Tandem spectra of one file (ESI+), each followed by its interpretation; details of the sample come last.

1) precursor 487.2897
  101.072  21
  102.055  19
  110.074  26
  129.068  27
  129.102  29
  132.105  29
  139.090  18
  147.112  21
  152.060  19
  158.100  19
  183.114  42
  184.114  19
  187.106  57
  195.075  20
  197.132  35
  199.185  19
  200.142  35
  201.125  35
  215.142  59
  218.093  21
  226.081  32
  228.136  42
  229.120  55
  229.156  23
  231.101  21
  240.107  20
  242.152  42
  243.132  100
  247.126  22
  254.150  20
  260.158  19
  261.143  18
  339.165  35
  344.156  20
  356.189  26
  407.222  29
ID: Fragments with one fitting formula: 147.112 C6H15N2O2+, 102.055 C4H8NO2+, 101.072 C4H9N2O+. tR 162 s.

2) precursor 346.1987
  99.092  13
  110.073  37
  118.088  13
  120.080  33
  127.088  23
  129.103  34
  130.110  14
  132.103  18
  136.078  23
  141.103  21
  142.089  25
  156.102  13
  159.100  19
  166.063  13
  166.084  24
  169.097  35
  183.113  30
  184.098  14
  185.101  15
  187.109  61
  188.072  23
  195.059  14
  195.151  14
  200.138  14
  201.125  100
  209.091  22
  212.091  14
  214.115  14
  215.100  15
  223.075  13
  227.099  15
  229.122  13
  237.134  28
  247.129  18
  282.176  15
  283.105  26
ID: Tentative composition C15H28N3O6+. A better scan would help confirm this. Confidence 0.73. tR 164 s.
Annotated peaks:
- 247.129: C10H19N2O5+ (loss of C5H9NO)
- 237.134: C10H21O6+
- 215.100: C9H15N2O4+
- 212.091: C10H14NO4+
- 201.125: C9H17N2O3+
- 200.138: C9H18N3O2+
- 195.151: C11H19N2O+
- 188.072: C11H10NO2+
- 187.109: C8H15N2O3+
- 184.098: C9H14NO3+
- 183.113: C9H15N2O2+
- 169.097: C8H13N2O2+
- 156.102: C8H14NO2+
- 141.103: C7H13N2O+
- 132.103: C6H14NO2+
- 129.103: C6H13N2O+
- 127.088: C6H11N2O+
- 118.088: C5H12NO2+
- 99.092: C5H11N2+
Structure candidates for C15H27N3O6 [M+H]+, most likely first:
- Leu-Asp-Val, CC(C)CC(N)C(=O)NC(CC(=O)O)C(=O)NC(C(=O)O)C(C)C, p=0.06
- Asp-Val-Leu, CC(C)CC(NC(=O)C(NC(=O)C(N)CC(=O)O)C(C)C)C(=O)O, p=0.04
- Val-Asp-Ile, CCC(C)C(NC(=O)C(CC(=O)O)NC(=O)C(N)C(C)C)C(=O)O, p=0.03
- not listed, p=0.87

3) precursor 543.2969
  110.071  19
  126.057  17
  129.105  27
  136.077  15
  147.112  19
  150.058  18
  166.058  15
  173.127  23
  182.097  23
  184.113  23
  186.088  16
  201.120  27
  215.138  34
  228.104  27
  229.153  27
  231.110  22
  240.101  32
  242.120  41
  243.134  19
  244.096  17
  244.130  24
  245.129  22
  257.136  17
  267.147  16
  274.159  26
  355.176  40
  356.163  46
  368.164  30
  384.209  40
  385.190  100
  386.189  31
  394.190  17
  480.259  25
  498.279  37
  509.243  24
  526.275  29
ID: Neutral losses: NH3 to 526.275, CH3NO to 498.279. Fragments with one fitting formula: 147.112 C6H15N2O2+, 126.057 C6H8NO2+. tR 167 s.

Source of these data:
Sample origin: Homo sapiens
Acquired on: maXis
Study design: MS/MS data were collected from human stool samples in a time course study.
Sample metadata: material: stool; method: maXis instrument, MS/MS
Dataset: Human Stool Study from Human Stool
